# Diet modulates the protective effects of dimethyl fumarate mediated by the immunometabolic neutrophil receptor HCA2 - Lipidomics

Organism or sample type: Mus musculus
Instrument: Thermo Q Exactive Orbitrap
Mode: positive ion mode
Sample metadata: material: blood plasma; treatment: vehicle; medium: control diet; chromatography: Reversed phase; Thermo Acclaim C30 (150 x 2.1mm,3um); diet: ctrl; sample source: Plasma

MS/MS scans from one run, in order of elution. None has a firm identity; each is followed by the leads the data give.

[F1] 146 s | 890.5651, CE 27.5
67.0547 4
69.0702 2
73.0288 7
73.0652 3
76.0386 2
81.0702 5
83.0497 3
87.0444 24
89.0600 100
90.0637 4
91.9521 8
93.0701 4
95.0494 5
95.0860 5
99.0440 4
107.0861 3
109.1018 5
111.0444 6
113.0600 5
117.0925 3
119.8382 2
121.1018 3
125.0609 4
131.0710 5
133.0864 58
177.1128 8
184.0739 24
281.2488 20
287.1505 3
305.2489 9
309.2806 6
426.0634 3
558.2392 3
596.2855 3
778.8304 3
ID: Low-mass fragments fit 109.1018 C8H13+, 89.0600 C4H9O2+, 87.0444 C4H7O2+, 73.0288 C3H5O2+. Often a marker: 89.0600 (polyethylene glycol unit); isomers are possible.

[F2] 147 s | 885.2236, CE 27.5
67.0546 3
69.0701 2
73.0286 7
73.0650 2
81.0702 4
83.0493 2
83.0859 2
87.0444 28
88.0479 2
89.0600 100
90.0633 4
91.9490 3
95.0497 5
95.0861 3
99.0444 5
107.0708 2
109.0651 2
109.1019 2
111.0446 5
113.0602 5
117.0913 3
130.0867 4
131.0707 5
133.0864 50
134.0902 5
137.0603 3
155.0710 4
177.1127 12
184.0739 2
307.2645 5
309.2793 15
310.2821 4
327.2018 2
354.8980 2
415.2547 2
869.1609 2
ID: Low-mass fragments fit 89.0600 C4H9O2+, 87.0444 C4H7O2+, 73.0286 C3H5O2+. Often a marker: 89.0600 (polyethylene glycol unit); isomers are possible. The spectrum may be mixed.

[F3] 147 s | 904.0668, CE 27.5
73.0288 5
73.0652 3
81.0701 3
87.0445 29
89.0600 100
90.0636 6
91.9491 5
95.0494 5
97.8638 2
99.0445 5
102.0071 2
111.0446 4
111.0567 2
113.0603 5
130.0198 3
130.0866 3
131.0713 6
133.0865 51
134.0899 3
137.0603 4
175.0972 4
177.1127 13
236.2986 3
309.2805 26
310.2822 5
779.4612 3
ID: Low-mass fragments fit 89.0600 C4H9O2+, 87.0445 C4H7O2+, 73.0288 C3H5O2+. Often a marker: 89.0600 (polyethylene glycol unit); isomers are possible.
